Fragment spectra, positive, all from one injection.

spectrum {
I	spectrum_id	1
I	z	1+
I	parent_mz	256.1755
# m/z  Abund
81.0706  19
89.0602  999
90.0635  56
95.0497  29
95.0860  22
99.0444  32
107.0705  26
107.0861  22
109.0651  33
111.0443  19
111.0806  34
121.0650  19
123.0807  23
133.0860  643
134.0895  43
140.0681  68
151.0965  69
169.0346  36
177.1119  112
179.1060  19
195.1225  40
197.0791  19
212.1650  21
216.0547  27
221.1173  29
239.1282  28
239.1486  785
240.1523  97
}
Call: [M+NH4]+ of C10H22O6, probably pentaethylene glycol, OCCOCCOCCOCCOCCO. Likely class: Organooxygen compounds. Observed at 1.1 min.
Peaks: 89.0602 = C4H9O2+ (*CCOCCO); 133.0860 = C6H13O3+ (*CCOCCOCCO); 151.0965 = C6H15O4+ (*OCCOCCOCCO); 177.1119 = C8H17O4+ (*CCOCCOCCOCCO); 239.1486 = C10H23O6+ (loss of NH3)
Chance of each structure for C10H22O6 [M+NH4]+: pentaethylene glycol, OCCOCCOCCOCCOCCO 0.89; something else 0.11

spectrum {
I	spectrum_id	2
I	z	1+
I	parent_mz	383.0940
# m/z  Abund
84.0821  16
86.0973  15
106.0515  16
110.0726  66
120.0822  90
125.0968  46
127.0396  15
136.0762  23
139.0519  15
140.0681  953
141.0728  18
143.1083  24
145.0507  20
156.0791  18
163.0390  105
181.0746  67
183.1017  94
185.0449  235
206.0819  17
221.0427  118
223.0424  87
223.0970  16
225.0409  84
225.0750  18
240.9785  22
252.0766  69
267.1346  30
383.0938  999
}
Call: Ion formula C15H20NaO10+; adduct and structure open. Observed at 0.9 min.

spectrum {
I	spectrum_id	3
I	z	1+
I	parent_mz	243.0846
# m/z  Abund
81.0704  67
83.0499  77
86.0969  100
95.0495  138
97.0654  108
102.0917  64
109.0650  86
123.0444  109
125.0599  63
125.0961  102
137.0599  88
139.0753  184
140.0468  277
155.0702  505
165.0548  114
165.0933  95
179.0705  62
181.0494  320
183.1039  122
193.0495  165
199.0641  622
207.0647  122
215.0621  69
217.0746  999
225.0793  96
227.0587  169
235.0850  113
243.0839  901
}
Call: Tentative composition C9H16NaO6+. Another ion of the same compound would help confirm this. Observed at 1.1 min.

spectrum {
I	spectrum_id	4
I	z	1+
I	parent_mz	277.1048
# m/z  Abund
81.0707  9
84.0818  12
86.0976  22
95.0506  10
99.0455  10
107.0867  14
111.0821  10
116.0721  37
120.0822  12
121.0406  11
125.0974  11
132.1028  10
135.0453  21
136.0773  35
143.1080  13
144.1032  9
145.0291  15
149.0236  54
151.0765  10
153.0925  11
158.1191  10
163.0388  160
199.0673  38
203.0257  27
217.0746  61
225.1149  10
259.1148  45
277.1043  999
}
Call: Low-mass fragments fit 81.0707 C6H9+. Observed at 0.9 min.

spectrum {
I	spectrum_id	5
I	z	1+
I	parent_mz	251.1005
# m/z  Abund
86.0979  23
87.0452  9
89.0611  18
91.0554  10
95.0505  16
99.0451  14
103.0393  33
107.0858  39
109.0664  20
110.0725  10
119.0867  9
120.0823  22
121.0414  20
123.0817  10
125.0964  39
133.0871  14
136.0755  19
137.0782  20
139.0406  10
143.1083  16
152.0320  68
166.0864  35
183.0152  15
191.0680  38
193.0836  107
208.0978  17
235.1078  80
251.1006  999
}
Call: C10H16N2NaO4+; most likely C10H16N2O4 as [M+Na]+. No structure assigned. This scan alone may not settle the call. Observed at 1.1 min.
Peaks: 99.0451 = C5H7O2+ (loss of C5H9N2NaO2); 103.0393 = C4H7O3+ (loss of C6H9N2NaO); 107.0858 = C8H11+ (loss of C2H5N2NaO4); 136.0755 = C8H10NO+ (loss of C2H6NNaO3); 152.0320 = C5H7NNaO3+ (loss of C5H9NO); 166.0864 = C9H12NO2+ (loss of CH4NNaO2); 191.0680 = C9H12NaO3+ (loss of CH4N2O); 193.0836 = C9H14NaO3+ (loss of CH2N2O); 251.1006 = precursor
Chance of each structure for C10H16N2O4 [M+Na]+: 3-(3,6-dioxo-5-propan-2-ylpiperazin-2-yl)propanoic acid, CC(C)C1NC(=O)C(CCC(=O)O)NC1=O 0.23; something else 0.77

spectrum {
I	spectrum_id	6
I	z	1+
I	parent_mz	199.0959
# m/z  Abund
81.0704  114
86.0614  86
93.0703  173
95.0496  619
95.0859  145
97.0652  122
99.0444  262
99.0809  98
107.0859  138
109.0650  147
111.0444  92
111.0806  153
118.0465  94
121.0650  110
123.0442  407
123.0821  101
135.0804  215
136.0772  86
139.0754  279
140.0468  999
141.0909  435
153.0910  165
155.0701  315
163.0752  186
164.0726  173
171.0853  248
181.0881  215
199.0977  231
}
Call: Ion formula C10H15O4+; adduct and structure open. This scan alone may not settle the call. Observed at 0.9 min.
Peaks: 81.0704 = C6H9+ (loss of C4H6O4); 93.0703 = C7H9+ (loss of C3H6O4); 95.0496 = C6H7O+ (loss of C4H8O3); 95.0859 = C7H11+ (loss of C3H4O4); 97.0652 = C6H9O+ (loss of C4H6O3); 99.0444 = C5H7O2+ (loss of C5H8O2); 99.0809 = C6H11O+ (loss of C4H4O3); 107.0859 = C8H11+ (loss of C2H4O4); 109.0650 = C7H9O+ (loss of C3H6O3); 111.0444 = C6H7O2+ (loss of C4H8O2); 111.0806 = C7H11O+ (loss of C3H4O3); 121.0650 = C8H9O+ (loss of C2H6O3); 123.0442 = C7H7O2+ (loss of C3H8O2); 135.0804 = C9H11O+ (loss of CH2O2 + H2O); 139.0754 = C8H11O2+ (loss of C2H4O2); 140.0468 = C7H8O3+•; 141.0909 = C8H13O2+ (loss of C2H2O2); 153.0910 = C9H13O2+ (loss of CH2O2); 155.0701 = C8H11O3+ (loss of C2H4O); 163.0752 = C10H11O2+ (loss of 2 H2O); 199.0977 = precursor

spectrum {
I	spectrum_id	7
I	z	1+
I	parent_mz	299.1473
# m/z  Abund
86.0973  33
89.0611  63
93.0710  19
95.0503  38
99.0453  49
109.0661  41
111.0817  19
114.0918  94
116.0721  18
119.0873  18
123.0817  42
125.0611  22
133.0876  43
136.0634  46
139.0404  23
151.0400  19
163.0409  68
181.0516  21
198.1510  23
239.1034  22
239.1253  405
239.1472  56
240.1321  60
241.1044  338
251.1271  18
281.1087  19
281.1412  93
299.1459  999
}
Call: Tentative composition C13H24NaO6+. This scan alone may not settle the call. Observed at 1.0 min.
Peaks: 151.0400 = C8H7O3+ (loss of C5H17NaO3); 239.1253 = C11H20NaO4+ (loss of C2H4O2); 241.1044 = C10H18NaO5+ (loss of C3H6O); 299.1459 = precursor

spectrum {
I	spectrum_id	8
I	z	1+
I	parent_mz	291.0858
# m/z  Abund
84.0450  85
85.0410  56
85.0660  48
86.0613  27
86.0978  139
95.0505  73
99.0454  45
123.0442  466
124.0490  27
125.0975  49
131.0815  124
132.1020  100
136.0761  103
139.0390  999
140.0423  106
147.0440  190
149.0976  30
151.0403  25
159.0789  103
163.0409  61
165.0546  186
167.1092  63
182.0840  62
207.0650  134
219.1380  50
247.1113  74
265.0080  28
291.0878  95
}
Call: Low-mass fragments fit 139.0390 C7H7O3+, 136.0761 C8H10NO+, 132.1020 C6H14NO2+, 131.0815 C5H11N2O2+, 123.0442 C7H7O2+, 84.0450 C4H6NO+. Observed at 0.9 min.

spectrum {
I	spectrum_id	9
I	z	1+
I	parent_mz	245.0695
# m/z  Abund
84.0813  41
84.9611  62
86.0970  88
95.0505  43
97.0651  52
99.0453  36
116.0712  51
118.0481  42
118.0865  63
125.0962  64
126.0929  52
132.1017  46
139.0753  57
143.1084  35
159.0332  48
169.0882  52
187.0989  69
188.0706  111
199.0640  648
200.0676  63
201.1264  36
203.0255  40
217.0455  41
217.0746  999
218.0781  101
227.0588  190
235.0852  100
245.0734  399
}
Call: Likely metal adduct ion. Observed at 0.9 min.

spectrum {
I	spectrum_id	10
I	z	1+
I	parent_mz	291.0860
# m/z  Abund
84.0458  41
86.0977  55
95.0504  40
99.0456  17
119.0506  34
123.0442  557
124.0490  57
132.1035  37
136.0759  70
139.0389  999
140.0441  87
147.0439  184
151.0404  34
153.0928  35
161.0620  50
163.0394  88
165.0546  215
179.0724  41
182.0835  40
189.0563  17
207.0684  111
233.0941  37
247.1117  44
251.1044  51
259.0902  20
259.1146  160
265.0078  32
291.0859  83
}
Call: Tentatively epicatechin, Oc1cc(O)c2c(c1)OC(c1ccc(O)c(O)c1)C(O)C2 (C15H14O6, [M+H]+). This scan alone may not settle the call. Observed at 1.1 min.
Peaks: 123.0442 = C7H7O2+ (loss of C8H8O4); 139.0389 = C7H7O3+ (loss of C8H8O3); 147.0439 = C9H7O2+ (loss of C6H8O4); 163.0394 = C9H7O3+ (loss of C6H8O3); 165.0546 = C9H9O3+ (loss of C6H6O3); 291.0859 = precursor
Chance of each structure for C15H14O6 [M+H]+: epicatechin, Oc1cc(O)c2c(c1)OC(c1ccc(O)c(O)c1)C(O)C2 0.57; Oc1cc(O)c(CC2OC2c2ccc(O)c(O)c2)c(O)c1 0.03; 2-(2,3-dihydroxyphenyl)-3,4-dihydro-2H-chromene-3,5,7-triol, Oc1cc(O)c2c(c1)OC(c1cccc(O)c1O)C(O)C2 0.03; something else 0.37

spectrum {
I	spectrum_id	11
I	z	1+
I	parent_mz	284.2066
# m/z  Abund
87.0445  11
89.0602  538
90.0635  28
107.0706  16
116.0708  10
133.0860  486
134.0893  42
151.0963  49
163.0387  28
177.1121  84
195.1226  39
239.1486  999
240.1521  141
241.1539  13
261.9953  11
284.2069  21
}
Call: Tentatively 3,6,9,12,15-Pentaoxaheptadecan-1-ol, CCOCCOCCOCCOCCOCCO (C12H26O6, [M+NH4]+). Likely class: Organooxygen compounds. Observed at 1.1 min.
Peaks: 89.0602 = C4H9O2+ (loss of C8H21NO4); 133.0860 = C6H13O3+ (loss of C6H17NO3); 151.0963 = C6H15O4+ (loss of C6H15NO2); 239.1486 = C10H23O6+ (loss of C2H7N); 284.2069 = precursor
Chance of each structure for C12H26O6 [M+NH4]+: 3,6,9,12,15-Pentaoxaheptadecan-1-ol, CCOCCOCCOCCOCCOCCO 0.55; something else 0.45

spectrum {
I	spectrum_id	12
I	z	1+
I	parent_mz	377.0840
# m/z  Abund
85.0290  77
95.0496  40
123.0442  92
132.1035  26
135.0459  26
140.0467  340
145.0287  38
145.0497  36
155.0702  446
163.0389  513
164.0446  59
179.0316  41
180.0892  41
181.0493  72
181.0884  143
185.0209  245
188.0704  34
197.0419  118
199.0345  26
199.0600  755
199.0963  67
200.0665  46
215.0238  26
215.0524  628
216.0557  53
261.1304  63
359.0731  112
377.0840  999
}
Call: [M+Na]+ of C16H18O9; probably Chlorogenic Acid, O=C(C=Cc1ccc(O)c(O)c1)OC1CC(O)(C(=O)O)CC(O)C1O or a near isomer. This scan alone may not settle the call. Observed at 1.1 min.
Peaks: 85.0290 = C4H5O2+; 95.0496 = C6H7O+; 123.0442 = C7H7O2+; 140.0467 = C7H8O3+•; 145.0287 = C9H5O2+; 145.0497 = C6H9O4+; 155.0702 = C8H11O3+; 163.0389 = C9H7O3+; 179.0316 = C7H8NaO4+ (loss of C9H10O5); 181.0493 = C9H9O4+ (loss of C7H9NaO5); 185.0209 = C9H6NaO3+ (loss of C7H12O6); 197.0419 = C7H10NaO5+ (loss of C9H8O4); 199.0600 = C9H11O5+ (loss of C7H7NaO4); 199.0963 = C10H15O4+ (loss of C6H3NaO5); 215.0524 = C7H12NaO6+ (loss of C9H6O3); 359.0731 = C16H16NaO8+ (loss of H2O); 377.0840 = precursor
Chance of each structure for C16H18O9 [M+Na]+: Chlorogenic Acid, O=C(C=Cc1ccc(O)c(O)c1)OC1CC(O)(C(=O)O)CC(O)C1O 0.25; Cryptochlorogenic acid, O=C(C=Cc1ccc(O)c(O)c1)OC1C(O)CC(O)(C(=O)O)CC1O 0.07; O=COC1(O)CC(O)C(OC(=O)C=Cc2ccc(O)c(O)c2)C(O)C1 0.05; 1-Caffeoylquinic acid, O=C(C=Cc1ccc(O)c(O)c1)OC1(C(=O)O)CC(O)C(O)C(O)C1 0.05; O=C(C=Cc1ccc(O)c(O)c1)OC1CC(O)C(C(=O)O)C(O)C1O 0.03; something else 0.55

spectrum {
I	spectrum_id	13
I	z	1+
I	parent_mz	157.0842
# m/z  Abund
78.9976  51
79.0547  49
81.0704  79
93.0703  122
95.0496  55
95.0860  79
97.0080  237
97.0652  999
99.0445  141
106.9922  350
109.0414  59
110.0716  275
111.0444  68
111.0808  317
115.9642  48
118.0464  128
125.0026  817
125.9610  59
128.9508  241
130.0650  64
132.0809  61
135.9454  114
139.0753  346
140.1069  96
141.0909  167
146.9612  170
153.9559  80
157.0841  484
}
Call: Tentative composition C6H14NaO3+. This spectrum alone may not be enough to confirm it. Observed at 1.0 min.

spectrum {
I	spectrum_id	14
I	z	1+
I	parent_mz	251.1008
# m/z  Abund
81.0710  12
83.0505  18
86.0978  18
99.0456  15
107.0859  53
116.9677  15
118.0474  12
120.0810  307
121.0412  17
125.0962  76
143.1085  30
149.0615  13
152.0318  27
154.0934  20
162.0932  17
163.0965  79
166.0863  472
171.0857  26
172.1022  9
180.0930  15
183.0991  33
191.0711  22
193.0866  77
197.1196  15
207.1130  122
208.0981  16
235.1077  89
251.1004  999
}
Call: Tentative composition C10H16N2NaO4+. This scan alone may not settle the call. Observed at 1.0 min.
Peaks: 107.0859 = C8H11+ (loss of C2H5N2NaO4); 120.0810 = C8H10N+ (loss of C2H6NNaO4); 152.0318 = C5H7NNaO3+ (loss of C5H9NO); 163.0965 = C7H15O4+ (loss of C3HN2Na); 166.0863 = C9H12NO2+ (loss of CH4NNaO2); 183.0991 = C8H16NaO3+ (loss of C2N2O); 251.1004 = precursor
Chance of each structure for C10H16N2O4 [M+Na]+: 3-(3,6-dioxo-5-propan-2-ylpiperazin-2-yl)propanoic acid, CC(C)C1NC(=O)C(CCC(=O)O)NC1=O 0.20; something else 0.80

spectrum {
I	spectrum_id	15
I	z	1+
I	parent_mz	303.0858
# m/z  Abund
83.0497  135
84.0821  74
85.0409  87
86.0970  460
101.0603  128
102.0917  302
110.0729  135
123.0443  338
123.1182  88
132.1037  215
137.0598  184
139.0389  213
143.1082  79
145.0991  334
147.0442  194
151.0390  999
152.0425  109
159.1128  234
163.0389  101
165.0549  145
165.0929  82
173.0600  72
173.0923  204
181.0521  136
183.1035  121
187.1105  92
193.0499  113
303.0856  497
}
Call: Low-mass fragments fit 173.0923 C7H13N2O3+, 159.1128 C7H15N2O2+, 123.0443 C7H7O2+, 102.0917 C5H12NO+, 101.0603 C5H9O2+, 86.0970 C5H12N+, 83.0497 C5H7O+. Observed at 1.0 min.

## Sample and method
Listed for the study as a whole: Homo sapiens, environmental samples
Instrument: Orbitrap (Q-Exactive)
Preparation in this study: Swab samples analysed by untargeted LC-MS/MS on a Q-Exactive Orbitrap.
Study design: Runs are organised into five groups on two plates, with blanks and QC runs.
Sample metadata: material: swab
Repository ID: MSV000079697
